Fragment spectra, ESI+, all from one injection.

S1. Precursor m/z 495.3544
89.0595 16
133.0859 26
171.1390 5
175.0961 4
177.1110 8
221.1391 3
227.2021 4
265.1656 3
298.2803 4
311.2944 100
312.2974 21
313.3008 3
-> Ion formula probably C24H52N2O6P+. A better scan would help confirm this. tR 472 s.
Peak formulas, by exact mass: 311.2944 = C20H39O2+

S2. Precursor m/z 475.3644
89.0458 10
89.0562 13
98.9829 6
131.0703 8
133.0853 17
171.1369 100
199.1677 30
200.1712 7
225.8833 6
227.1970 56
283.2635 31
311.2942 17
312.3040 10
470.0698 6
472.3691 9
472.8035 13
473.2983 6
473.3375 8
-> Ion formula probably C26H51O7+. A better scan would help confirm this. tR 472 s.
Peak formulas, by exact mass: 311.2942 = C20H39O2+; 283.2635 = C18H35O2+; 199.1677 = C12H23O2+; 171.1369 = C10H19O2+; 131.0703 = C6H11O3+

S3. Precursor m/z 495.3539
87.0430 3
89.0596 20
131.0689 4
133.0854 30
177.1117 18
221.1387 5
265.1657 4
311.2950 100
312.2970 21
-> Ion formula probably C24H52N2O6P+. A better scan would help confirm this. tR 472 s.
Peak formulas, by exact mass: 311.2950 = C20H39O2+

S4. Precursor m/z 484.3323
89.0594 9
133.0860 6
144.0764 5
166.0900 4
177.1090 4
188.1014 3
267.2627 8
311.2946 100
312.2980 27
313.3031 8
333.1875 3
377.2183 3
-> Low-mass fragments fit 89.0594 C4H9O2+. No confident formula. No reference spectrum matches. tR 473 s.

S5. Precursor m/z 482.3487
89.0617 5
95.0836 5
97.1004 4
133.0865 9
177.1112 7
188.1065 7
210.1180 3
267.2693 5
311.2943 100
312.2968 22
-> Candidate ion formulas, none certain: C27H48NO6+ (57% of fragment height). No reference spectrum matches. tR 474 s.

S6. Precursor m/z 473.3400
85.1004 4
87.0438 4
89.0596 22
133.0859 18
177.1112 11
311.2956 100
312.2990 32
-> Low-mass fragments fit 89.0596 C4H9O2+. Commonly read as 89.0596 (polyethylene glycol unit), though other structures fit. No confident formula. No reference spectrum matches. tR 475 s.

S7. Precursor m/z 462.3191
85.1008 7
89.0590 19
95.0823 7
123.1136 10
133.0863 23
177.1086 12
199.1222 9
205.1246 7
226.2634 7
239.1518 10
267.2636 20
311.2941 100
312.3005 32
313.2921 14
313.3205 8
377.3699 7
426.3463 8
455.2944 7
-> Ion formula probably C27H44NO5+. A better scan would help confirm this. tR 475 s.
Ranked candidates for C27H40O5 [M+NH4]+: CC1CCC2(OC1)OC1CC3C4CCC5CC(O)CCC5(C)C4C(=O)C(=O)C3(C)C1C2C: 10%; CC1COC2(OC3CC4C5CCC6CC(O)CCC6(C)C5CC(=O)C4(C)C3C2C)C(=O)C1: 7%; Nummularogenin, CC1CCC2(OC1)OC1CC3C4CCC5CC(O)C(=O)CC5(C)C4CC(=O)C3(C)C1C2C: 3%; something else: 80%
Peak formulas, by exact mass: 311.2941 = C20H39O2+; 239.1518 = C13H21NO3+•; 85.1008 = C6H13+

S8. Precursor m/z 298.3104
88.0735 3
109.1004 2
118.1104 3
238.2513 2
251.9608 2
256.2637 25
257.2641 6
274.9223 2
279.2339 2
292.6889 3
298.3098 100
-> C19H40NO+; most likely C19H39NO as [M+H]+. No structure assigned. tR 475 s.
Ranked candidates for C19H39NO [M+H]+: Hexadecanoic acid propylamide, CCCCCCCCCCCCCCCC(=O)NCCC: 16%; Palmitoylisopropylamide, CCCCCCCCCCCCCCCC(=O)NC(C)C: 4%; something else: 80%
Peak formulas, by exact mass: 298.3098 = precursor; 256.2637 = C16H34NO+; 238.2513 = C16H32N+; 109.1004 = C8H13+

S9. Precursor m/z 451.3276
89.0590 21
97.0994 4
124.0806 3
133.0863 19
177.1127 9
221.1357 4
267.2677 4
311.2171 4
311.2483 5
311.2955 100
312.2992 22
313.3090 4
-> Low-mass fragments fit 89.0590 C4H9O2+. Commonly read as 89.0590 (polyethylene glycol unit), though other structures fit. Candidate ion formulas, none certain: C23H47O8+ (61% of fragment height). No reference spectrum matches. tR 476 s.

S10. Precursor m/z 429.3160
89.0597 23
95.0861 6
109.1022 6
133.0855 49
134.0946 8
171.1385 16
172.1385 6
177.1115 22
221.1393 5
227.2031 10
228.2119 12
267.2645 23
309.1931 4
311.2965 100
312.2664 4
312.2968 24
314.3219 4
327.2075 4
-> Losses from the precursor: C6H10O5 to 267.2645. Low-mass fragments fit 171.1385 C10H19O2+, 95.0861 C7H11+, 89.0597 C4H9O2+. Commonly read as 89.0597 (polyethylene glycol unit), though other structures fit. No confident formula. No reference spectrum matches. tR 476 s.

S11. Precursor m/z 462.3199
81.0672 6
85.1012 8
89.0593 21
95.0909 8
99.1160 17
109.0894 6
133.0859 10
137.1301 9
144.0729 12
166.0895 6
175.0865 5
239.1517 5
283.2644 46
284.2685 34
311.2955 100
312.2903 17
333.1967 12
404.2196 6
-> Ion formula probably C27H44NO5+. A better scan would help confirm this. tR 477 s.
Ranked candidates for C27H40O5 [M+NH4]+: CC1CCC2(OC1)OC1CC3C4CCC5CC(O)CCC5(C)C4C(=O)C(=O)C3(C)C1C2C: 10%; CC1COC2(OC3CC4C5CCC6CC(O)CCC6(C)C5CC(=O)C4(C)C3C2C)C(=O)C1: 7%; Nummularogenin, CC1CCC2(OC1)OC1CC3C4CCC5CC(O)C(=O)CC5(C)C4CC(=O)C3(C)C1C2C: 6%; something else: 77%
Peak formulas, by exact mass: 312.2903 = C19H38NO2+; 311.2955 = C20H39O2+; 283.2644 = C18H35O2+; 99.1160 = C7H15+; 85.1012 = C6H13+

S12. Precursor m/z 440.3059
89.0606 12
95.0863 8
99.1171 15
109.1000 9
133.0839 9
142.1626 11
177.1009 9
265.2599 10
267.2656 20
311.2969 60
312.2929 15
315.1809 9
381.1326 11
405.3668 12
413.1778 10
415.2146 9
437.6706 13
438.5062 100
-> Low-mass fragments fit 99.1171 C7H15+, 95.0863 C7H11+. No confident formula. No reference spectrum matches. tR 477 s.

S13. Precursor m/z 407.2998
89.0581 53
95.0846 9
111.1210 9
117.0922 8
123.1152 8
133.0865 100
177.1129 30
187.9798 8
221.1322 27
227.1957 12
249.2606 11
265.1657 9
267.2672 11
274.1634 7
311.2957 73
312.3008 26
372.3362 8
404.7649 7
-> Ion formula probably C21H43O7+. tR 478 s.
Peak formulas, by exact mass: 311.2957 = C20H39O2+; 267.2672 = C18H35O+; 265.1657 = C12H25O6+; 95.0846 = C7H11+

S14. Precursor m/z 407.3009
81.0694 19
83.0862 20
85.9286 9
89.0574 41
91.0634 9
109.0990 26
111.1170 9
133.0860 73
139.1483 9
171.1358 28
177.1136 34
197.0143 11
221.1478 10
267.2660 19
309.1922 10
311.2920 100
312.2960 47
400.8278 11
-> Ion formula probably C21H43O7+. A better scan would help confirm this. tR 479 s.
Peak formulas, by exact mass: 311.2920 = C20H39O2+; 267.2660 = C18H35O+; 139.1483 = C10H19+; 111.1170 = C8H15+; 83.0862 = C6H11+; 81.0694 = C6H9+

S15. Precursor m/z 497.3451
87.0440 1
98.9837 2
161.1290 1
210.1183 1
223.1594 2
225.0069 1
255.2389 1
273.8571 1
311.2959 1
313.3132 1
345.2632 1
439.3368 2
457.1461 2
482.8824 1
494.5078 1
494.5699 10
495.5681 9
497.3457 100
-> Ion formula probably C28H49O7+. A better scan would help confirm this. tR 481 s.

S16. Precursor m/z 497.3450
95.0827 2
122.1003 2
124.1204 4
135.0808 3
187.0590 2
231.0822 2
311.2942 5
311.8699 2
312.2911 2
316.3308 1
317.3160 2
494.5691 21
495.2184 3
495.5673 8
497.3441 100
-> Ion formula probably C28H49O7+. A better scan would help confirm this. tR 482 s.

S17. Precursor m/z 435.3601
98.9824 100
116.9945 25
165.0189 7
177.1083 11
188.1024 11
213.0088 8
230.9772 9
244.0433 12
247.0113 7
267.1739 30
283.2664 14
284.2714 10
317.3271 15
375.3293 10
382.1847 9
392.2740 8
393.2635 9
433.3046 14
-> Composition C24H52O4P+; not identified further. A better scan would help confirm this. Some main peaks are unassigned, so the spectrum may be mixed. tR 487 s.

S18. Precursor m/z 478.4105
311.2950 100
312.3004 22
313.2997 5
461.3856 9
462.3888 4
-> Composition C26H56NO6+; not identified further. Some main peaks are unassigned, so the spectrum may be mixed. tR 489 s.

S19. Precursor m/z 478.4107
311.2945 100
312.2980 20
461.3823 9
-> Composition C26H56NO6+; not identified further. Some main peaks are unassigned, so the spectrum may be mixed. tR 489 s.

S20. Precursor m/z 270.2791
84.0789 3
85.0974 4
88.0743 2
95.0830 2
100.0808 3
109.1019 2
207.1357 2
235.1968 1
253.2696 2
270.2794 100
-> Ion formula probably C17H36NO+. tR 492 s.

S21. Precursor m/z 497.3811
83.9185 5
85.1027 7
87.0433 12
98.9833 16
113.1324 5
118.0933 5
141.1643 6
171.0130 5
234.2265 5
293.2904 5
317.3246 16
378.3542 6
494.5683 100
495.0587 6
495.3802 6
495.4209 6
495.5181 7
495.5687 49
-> Low-mass fragments fit 141.1643 C10H21+, 113.1324 C8H17+, 87.0433 C4H7O2+. No confident formula. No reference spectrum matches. tR 496 s.

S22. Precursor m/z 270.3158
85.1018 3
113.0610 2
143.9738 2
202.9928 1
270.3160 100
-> Composition C18H40N+; not identified further. tR 496 s.

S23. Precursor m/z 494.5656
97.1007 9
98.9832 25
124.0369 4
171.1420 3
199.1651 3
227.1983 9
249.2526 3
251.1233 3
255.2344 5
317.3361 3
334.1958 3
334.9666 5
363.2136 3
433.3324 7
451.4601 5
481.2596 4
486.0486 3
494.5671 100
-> Ion formula probably C34H72N+. tR 497 s.

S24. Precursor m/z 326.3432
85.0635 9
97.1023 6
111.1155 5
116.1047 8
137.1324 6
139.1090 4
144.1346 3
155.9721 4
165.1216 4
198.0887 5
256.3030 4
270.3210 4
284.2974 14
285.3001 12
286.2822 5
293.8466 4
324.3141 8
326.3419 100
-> Ion formula probably C21H44NO+. A better scan would help confirm this. tR 498 s.

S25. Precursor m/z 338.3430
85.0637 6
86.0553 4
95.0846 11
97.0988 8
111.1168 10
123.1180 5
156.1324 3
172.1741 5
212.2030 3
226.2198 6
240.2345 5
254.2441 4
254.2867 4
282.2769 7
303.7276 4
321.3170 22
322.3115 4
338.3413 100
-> Ion formula probably C22H44NO+. tR 500 s.

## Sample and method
Sample origin: Homo sapiens
Instrument: maXis
Study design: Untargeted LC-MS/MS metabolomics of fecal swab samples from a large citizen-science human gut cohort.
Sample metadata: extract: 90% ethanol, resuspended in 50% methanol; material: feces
Title: AmericanGut3K dataset
